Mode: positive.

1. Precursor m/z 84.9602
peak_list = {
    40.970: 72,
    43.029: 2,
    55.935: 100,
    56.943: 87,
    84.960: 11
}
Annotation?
Likely inorganic or metal-containing ion. (p = 0.80).

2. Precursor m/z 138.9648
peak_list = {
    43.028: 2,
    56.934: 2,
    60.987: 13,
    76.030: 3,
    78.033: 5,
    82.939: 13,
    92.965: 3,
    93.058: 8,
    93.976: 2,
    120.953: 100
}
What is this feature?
Likely inorganic or metal-containing ion. (p = 0.80).

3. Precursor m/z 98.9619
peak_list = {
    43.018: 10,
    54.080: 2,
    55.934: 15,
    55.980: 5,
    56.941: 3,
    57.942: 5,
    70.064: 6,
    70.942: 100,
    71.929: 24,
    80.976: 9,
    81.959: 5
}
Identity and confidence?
Likely inorganic or metal-containing ion. (p = 0.80).

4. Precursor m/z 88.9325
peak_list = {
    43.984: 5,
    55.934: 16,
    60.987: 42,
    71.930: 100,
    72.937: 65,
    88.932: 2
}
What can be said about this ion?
Likely inorganic or metal-containing ion. (p = 0.80).

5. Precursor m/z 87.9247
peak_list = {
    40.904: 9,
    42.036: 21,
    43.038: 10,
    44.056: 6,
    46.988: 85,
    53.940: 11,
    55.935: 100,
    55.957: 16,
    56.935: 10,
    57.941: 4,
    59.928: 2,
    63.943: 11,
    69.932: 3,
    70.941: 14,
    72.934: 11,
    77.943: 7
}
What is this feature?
Likely inorganic or metal-containing ion. (p = 0.80).

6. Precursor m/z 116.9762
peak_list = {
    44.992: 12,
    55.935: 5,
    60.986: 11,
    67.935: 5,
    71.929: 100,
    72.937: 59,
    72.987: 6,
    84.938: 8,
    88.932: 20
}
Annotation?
Likely inorganic or metal-containing ion. (p = 0.80).

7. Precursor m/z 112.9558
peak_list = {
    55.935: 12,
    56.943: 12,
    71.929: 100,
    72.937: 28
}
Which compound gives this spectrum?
Likely inorganic or metal-containing ion. (p = 0.80).

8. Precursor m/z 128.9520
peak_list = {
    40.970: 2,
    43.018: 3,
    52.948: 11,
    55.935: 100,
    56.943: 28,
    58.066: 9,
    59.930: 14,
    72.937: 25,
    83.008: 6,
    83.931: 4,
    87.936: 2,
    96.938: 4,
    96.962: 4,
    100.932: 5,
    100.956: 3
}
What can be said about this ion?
Likely inorganic or metal-containing ion. (p = 0.80).

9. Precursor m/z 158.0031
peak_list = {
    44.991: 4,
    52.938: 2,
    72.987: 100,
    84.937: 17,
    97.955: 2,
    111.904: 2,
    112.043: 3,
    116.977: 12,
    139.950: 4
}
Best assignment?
Likely inorganic or metal-containing ion. (p = 0.80).

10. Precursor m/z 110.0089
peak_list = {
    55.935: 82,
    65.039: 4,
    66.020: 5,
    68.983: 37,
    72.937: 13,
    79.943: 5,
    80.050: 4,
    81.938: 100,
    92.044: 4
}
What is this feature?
Likely inorganic or metal-containing ion. (p = 0.80).

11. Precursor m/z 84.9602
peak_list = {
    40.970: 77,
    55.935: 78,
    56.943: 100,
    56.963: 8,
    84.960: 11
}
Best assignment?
Likely inorganic or metal-containing ion. (p = 0.80).

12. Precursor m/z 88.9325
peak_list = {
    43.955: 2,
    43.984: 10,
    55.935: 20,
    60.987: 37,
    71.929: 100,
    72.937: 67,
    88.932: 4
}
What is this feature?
Likely inorganic or metal-containing ion. (p = 0.80).

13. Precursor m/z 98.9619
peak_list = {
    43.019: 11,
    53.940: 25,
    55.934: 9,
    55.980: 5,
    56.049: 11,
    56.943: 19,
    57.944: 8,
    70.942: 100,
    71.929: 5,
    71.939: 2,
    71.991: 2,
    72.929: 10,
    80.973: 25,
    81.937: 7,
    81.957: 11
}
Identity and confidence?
Likely inorganic or metal-containing ion. (p = 0.80).

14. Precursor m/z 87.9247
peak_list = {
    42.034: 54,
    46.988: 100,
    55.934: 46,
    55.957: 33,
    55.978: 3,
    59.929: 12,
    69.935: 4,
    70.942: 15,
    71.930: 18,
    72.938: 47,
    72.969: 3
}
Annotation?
Likely inorganic or metal-containing ion. (p = 0.80).

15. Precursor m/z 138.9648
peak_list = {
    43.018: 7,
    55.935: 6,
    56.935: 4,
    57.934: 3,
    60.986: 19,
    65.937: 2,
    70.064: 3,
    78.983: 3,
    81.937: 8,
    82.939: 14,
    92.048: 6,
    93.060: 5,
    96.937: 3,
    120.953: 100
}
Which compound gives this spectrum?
Likely inorganic or metal-containing ion. (p = 0.80).

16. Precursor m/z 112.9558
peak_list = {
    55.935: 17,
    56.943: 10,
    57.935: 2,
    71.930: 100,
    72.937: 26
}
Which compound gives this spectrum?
Likely inorganic or metal-containing ion. (p = 0.80).

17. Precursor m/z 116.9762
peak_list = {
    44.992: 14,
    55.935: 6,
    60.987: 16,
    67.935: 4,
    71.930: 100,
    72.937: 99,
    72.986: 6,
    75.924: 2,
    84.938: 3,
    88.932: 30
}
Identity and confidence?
Likely inorganic or metal-containing ion. (p = 0.80).

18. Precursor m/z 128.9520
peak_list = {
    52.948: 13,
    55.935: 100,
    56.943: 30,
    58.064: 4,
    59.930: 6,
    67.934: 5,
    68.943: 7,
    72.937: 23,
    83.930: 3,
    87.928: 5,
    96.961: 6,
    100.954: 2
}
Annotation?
Likely inorganic or metal-containing ion. (p = 0.80).

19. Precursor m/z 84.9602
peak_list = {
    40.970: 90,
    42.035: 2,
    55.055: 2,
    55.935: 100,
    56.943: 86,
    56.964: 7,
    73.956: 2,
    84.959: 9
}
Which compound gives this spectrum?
Likely inorganic or metal-containing ion. (p = 0.80).

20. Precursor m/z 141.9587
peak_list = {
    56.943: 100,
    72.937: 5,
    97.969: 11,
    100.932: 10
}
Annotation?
Likely inorganic or metal-containing ion. (p = 0.80).

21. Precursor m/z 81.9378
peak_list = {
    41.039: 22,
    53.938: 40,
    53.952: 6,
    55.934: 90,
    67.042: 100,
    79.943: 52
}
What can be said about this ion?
Likely inorganic or metal-containing ion. (p = 0.80).

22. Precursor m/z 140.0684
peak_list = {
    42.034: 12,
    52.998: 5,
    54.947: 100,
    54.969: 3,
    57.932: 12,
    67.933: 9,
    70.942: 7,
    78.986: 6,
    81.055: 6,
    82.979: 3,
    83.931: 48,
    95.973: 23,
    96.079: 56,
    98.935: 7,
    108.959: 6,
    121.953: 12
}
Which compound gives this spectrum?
Best ion formula, uncertain: C5H11NNaO2+. This spectrum alone may not be enough to confirm it. Much of the strong signal is not assigned to this ion.

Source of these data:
Organism: Homo sapiens
Mass spectrometer: 6545 Q-TOF LC/MS
Study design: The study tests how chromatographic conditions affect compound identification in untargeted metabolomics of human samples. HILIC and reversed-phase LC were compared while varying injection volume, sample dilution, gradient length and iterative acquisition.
Dose: 05 uL injection
Project: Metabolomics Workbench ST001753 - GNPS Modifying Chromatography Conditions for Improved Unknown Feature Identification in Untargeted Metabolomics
Keywords: GNPS
